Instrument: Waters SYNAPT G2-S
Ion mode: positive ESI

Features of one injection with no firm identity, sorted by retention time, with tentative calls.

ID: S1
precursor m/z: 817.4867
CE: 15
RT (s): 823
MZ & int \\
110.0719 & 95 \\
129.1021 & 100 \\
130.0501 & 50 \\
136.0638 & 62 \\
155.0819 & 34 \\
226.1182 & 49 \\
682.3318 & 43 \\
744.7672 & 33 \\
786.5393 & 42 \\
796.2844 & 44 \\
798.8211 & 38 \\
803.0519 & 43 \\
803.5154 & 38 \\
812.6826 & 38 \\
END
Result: Small ions: 155.0819 C7H11N2O2+, 130.0501 C5H8NO3+. The spectrum may be mixed.

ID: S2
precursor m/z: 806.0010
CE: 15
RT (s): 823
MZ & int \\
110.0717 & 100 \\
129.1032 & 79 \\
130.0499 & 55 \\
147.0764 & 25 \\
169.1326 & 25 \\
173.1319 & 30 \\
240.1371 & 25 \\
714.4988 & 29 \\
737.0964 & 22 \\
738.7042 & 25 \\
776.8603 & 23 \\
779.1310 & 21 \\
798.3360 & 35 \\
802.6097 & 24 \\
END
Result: Small ions: 147.0764 C5H11N2O3+, 130.0499 C5H8NO3+, 129.1032 C6H13N2O+, 110.0717 C5H8N3+. The spectrum may be mixed.

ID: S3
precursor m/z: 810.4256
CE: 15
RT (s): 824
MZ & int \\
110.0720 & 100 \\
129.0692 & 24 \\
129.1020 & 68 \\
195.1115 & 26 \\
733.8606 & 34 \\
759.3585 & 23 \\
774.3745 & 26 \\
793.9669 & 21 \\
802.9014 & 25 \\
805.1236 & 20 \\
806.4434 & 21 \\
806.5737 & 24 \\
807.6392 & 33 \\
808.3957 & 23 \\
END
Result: Not annotated. The spectrum may be mixed.

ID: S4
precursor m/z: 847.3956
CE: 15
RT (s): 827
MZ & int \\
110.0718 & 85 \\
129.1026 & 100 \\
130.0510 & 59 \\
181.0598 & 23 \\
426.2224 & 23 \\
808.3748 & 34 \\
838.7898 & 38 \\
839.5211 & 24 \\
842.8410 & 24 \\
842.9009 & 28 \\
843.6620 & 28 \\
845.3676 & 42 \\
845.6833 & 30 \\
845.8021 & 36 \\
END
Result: Small ions: 130.0510 C5H8NO3+, 129.1026 C6H13N2O+. The spectrum may be mixed.

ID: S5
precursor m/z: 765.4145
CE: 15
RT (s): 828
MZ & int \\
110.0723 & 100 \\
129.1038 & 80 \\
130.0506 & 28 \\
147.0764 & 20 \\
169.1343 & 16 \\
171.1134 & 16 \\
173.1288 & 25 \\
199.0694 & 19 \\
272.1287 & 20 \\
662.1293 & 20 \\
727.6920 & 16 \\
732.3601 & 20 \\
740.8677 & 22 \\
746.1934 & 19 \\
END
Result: Small ions: 171.1134 C8H15N2O2+, 169.1343 C9H17N2O+, 147.0764 C5H11N2O3+, 130.0506 C5H8NO3+. The spectrum may be mixed.

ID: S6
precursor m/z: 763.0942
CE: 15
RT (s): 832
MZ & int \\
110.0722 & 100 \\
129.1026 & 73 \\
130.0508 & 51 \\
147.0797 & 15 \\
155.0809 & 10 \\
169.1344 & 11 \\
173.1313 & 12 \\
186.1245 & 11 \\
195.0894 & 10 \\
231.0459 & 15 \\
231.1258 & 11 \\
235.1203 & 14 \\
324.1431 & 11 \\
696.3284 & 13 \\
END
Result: Small ions: 169.1344 C9H17N2O+, 130.0508 C5H8NO3+, 129.1026 C6H13N2O+. The spectrum may be mixed.

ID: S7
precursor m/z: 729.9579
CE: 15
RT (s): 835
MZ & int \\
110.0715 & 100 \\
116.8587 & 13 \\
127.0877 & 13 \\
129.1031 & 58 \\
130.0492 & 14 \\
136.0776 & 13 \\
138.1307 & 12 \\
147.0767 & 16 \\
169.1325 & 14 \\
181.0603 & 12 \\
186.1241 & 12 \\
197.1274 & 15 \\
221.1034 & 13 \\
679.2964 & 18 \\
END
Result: Small ions: 147.0767 C5H11N2O3+, 129.1031 C6H13N2O+, 127.0877 C6H11N2O+, 110.0715 C5H8N3+. The spectrum may be mixed.

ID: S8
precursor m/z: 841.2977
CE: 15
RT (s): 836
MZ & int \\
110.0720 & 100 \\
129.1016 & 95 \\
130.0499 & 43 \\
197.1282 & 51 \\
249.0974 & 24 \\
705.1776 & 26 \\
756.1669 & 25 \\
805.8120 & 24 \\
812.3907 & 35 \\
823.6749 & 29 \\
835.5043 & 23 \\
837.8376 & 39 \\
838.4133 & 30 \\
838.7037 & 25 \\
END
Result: Small ions: 130.0499 C5H8NO3+. The spectrum may be mixed.

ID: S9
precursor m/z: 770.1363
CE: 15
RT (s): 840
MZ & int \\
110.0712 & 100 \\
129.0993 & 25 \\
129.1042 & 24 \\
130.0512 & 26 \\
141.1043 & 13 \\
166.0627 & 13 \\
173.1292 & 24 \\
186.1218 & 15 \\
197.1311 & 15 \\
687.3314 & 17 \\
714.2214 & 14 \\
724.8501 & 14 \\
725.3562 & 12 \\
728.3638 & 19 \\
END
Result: Small ions: 173.1292 C8H17N2O2+, 110.0712 C5H8N3+. The spectrum may be mixed.

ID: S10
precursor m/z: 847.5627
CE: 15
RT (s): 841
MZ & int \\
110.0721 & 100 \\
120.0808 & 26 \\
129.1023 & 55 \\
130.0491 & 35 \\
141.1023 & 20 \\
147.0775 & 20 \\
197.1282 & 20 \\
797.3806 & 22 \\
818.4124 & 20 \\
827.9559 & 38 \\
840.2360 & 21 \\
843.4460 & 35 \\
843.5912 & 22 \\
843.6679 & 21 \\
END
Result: Small ions: 120.0808 C8H10N+. The spectrum may be mixed.

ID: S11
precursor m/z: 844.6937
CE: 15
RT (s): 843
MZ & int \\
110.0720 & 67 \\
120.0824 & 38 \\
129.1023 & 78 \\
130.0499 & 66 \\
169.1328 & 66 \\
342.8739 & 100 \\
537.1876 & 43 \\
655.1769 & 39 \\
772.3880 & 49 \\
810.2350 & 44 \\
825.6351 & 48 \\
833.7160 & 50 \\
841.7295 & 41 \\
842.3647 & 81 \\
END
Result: Small ions: 130.0499 C5H8NO3+. The spectrum may be mixed.

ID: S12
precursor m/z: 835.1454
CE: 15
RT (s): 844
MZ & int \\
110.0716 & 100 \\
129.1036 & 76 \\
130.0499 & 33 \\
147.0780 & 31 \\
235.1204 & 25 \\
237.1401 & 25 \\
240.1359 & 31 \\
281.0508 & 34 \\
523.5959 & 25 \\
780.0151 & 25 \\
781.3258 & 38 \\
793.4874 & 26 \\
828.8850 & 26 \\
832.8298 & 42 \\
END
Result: Small ions: 130.0499 C5H8NO3+, 110.0716 C5H8N3+. The spectrum may be mixed.

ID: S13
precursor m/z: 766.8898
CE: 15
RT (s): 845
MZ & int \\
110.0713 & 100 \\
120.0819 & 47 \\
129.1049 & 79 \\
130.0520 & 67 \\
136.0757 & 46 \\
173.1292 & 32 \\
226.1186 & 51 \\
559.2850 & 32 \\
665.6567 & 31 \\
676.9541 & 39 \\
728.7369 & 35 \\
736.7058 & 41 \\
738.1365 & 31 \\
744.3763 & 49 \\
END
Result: Small ions: 173.1292 C8H17N2O2+, 120.0819 C8H10N+, 110.0713 C5H8N3+. The spectrum may be mixed.

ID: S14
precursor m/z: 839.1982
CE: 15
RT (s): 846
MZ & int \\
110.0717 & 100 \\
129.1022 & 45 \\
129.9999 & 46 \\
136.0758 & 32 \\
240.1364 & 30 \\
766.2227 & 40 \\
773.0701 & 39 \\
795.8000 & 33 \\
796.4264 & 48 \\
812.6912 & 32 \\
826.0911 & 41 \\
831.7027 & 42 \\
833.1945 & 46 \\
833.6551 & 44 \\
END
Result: Small ions: 110.0717 C5H8N3+. The spectrum may be mixed.

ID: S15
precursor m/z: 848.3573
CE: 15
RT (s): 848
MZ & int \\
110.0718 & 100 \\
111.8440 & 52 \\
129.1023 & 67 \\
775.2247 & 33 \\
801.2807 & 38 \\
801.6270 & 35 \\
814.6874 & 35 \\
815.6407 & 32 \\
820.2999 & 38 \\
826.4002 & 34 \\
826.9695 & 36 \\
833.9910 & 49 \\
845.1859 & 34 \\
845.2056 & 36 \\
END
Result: Small ions: 110.0718 C5H8N3+. The spectrum may be mixed.
